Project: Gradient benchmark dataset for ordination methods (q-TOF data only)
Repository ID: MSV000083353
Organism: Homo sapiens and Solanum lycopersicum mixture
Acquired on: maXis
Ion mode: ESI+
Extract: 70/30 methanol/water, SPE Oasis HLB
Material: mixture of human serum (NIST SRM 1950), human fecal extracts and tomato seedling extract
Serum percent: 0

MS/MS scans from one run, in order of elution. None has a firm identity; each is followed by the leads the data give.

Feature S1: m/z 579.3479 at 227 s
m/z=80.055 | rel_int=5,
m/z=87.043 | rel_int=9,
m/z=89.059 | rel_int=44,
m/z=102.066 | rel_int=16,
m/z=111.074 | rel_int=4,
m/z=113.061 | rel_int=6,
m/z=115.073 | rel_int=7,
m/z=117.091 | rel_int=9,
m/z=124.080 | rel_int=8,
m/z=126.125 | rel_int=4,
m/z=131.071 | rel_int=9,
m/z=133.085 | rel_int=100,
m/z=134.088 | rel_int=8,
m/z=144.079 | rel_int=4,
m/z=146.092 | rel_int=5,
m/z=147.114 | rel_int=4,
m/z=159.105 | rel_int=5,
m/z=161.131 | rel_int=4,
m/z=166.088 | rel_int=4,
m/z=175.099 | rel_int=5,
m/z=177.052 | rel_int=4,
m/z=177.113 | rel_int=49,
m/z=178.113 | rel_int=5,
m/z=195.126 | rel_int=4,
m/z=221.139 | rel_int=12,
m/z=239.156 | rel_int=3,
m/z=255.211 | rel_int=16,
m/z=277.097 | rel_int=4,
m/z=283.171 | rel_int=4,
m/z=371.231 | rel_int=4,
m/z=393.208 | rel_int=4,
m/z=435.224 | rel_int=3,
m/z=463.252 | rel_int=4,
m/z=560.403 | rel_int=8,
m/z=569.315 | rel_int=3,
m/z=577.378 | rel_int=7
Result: Fragments with one fitting formula: 117.091 C6H13O2+, 102.066 C3H8N3O+, 89.059 C4H9O2+, 87.043 C4H7O2+. Often a marker: 89.059 (polyethylene glycol unit); isomers are possible. No formula scored well. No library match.

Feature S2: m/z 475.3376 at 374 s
m/z=93.072 | rel_int=4,
m/z=107.088 | rel_int=4,
m/z=109.099 | rel_int=5,
m/z=119.084 | rel_int=5,
m/z=137.096 | rel_int=10 | assignment=C9H13O+,
m/z=149.096 | rel_int=5 | assignment=C10H13O+,
m/z=160.101 | rel_int=3,
m/z=164.069 | rel_int=3,
m/z=165.092 | rel_int=100 | assignment=C10H13O2+,
m/z=166.093 | rel_int=14,
m/z=173.134 | rel_int=5,
m/z=174.986 | rel_int=4,
m/z=175.150 | rel_int=5,
m/z=176.027 | rel_int=6,
m/z=203.139 | rel_int=3,
m/z=213.157 | rel_int=5,
m/z=264.929 | rel_int=3,
m/z=287.234 | rel_int=4,
m/z=339.224 | rel_int=4,
m/z=473.319 | rel_int=4
Result: Ion formula probably C29H47O5+.

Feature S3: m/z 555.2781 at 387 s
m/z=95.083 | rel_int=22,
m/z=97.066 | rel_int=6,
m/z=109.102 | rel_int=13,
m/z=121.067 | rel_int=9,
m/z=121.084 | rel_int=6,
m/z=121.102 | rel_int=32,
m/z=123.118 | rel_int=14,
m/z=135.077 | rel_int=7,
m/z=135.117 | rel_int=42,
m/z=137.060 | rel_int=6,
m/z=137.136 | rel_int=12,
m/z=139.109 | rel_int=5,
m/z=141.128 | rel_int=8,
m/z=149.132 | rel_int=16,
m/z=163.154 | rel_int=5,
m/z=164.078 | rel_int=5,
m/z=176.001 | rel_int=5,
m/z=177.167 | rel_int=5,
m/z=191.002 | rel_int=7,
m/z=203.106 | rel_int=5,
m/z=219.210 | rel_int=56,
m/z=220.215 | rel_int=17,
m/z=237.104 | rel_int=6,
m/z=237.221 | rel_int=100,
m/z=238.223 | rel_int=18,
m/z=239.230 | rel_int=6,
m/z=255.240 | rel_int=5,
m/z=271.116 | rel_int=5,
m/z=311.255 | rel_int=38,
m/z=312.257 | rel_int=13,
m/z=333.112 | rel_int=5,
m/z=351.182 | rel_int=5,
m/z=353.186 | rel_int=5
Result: Fragments with one fitting formula: 149.132 C11H17+, 135.117 C10H15+, 123.118 C9H15+, 121.102 C9H13+. No formula scored well. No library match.

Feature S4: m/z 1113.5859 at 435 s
m/z=109.101 | rel_int=4,
m/z=239.238 | rel_int=60 | assignment=C16H31O+,
m/z=240.242 | rel_int=8,
m/z=257.249 | rel_int=4 | assignment=C16H33O2+,
m/z=313.274 | rel_int=100 | assignment=C19H37O3+,
m/z=314.279 | rel_int=18,
m/z=331.283 | rel_int=46 | assignment=C19H39O4+,
m/z=332.286 | rel_int=10,
m/z=539.290 | rel_int=14,
m/z=540.295 | rel_int=3
Result: Tentatively the lipid SQMG 16:0 (C25H48O11S, [2M+H]+). Another ion of the same compound would help confirm this.

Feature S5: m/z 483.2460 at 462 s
m/z=95.089 | rel_int=5,
m/z=98.983 | rel_int=4,
m/z=104.107 | rel_int=29,
m/z=109.102 | rel_int=7,
m/z=125.001 | rel_int=4,
m/z=148.998 | rel_int=21 | assignment=C2H7NaO4P+,
m/z=155.010 | rel_int=15,
m/z=165.093 | rel_int=3,
m/z=173.020 | rel_int=7,
m/z=184.072 | rel_int=27 | assignment=C9H12O4+•,
m/z=223.030 | rel_int=4,
m/z=239.234 | rel_int=4,
m/z=247.055 | rel_int=3,
m/z=313.274 | rel_int=100 | assignment=C19H37O3+,
m/z=314.277 | rel_int=14,
m/z=335.258 | rel_int=12 | assignment=C21H35O3+,
m/z=336.263 | rel_int=5,
m/z=337.266 | rel_int=3
Result: Likely formula C23H41O7P ([M+Na]+, ion C23H41NaO7P+).
Possible structures for C23H41O7P [M+Na]+ (probability): CCC=CCC=CCC=CCCCCCCCC(=O)OCC(O)COP(=O)(O)OCC (0.49); none of these (0.51)

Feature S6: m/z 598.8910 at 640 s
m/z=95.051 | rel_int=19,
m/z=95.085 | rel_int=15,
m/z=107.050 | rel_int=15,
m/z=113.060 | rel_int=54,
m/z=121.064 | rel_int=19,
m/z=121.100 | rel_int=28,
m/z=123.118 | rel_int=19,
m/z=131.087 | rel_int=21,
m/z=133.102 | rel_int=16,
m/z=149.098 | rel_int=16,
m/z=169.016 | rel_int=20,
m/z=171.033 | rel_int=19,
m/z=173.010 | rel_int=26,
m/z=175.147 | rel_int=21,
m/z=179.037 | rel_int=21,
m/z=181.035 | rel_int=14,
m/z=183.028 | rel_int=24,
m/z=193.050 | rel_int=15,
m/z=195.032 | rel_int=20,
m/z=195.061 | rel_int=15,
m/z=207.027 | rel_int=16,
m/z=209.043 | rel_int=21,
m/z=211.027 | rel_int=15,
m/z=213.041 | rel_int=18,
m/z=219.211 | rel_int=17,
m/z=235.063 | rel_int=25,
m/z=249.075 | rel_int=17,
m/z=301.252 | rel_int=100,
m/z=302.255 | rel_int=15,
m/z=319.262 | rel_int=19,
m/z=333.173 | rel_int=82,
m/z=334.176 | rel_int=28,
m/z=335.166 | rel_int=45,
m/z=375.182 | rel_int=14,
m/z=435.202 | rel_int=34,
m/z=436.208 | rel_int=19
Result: Fragments with one fitting formula: 133.102 C10H13+, 121.100 C9H13+, 113.060 C6H9O2+, 107.050 C7H7O+, 95.085 C7H11+. No formula scored well. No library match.

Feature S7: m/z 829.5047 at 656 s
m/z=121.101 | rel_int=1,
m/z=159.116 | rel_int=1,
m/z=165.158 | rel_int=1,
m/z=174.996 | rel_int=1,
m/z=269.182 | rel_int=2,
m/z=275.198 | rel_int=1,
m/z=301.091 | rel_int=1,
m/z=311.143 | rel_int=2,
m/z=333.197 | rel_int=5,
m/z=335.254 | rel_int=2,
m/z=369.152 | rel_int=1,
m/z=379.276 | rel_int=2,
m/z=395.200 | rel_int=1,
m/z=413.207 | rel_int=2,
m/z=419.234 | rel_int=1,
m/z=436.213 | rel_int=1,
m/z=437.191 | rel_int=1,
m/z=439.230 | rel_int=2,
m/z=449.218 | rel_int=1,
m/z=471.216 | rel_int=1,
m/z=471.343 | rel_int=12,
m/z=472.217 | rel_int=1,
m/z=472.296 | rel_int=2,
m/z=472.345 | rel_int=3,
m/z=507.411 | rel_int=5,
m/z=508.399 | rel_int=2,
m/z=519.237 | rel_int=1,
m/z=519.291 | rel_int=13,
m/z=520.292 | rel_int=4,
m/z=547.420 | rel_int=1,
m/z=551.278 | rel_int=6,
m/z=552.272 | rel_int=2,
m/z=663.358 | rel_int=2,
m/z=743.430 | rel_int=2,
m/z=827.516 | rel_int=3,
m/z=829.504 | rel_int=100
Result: Fragments with one fitting formula: 121.101 C9H13+. No formula scored well. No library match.

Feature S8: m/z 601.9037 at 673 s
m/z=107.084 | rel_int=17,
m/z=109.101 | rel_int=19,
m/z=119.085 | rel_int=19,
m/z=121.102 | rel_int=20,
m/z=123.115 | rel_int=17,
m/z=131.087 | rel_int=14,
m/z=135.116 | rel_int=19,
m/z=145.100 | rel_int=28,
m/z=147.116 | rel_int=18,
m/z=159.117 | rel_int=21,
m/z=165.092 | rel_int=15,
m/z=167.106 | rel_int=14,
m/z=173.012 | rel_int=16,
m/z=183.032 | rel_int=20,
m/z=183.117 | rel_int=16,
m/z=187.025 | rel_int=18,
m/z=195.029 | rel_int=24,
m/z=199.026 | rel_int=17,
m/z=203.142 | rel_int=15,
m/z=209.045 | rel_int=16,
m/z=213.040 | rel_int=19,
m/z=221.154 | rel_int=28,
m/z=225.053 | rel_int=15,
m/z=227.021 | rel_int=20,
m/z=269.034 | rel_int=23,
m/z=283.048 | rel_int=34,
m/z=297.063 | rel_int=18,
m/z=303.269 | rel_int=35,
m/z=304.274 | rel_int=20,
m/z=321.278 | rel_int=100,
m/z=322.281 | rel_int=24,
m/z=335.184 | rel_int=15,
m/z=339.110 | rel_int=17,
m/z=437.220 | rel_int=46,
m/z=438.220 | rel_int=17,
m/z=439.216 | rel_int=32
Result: Fragments with one fitting formula: 159.117 C12H15+, 147.116 C11H15+, 145.100 C11H13+, 135.116 C10H15+, 119.085 C9H11+, 109.101 C8H13+. No formula scored well. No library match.
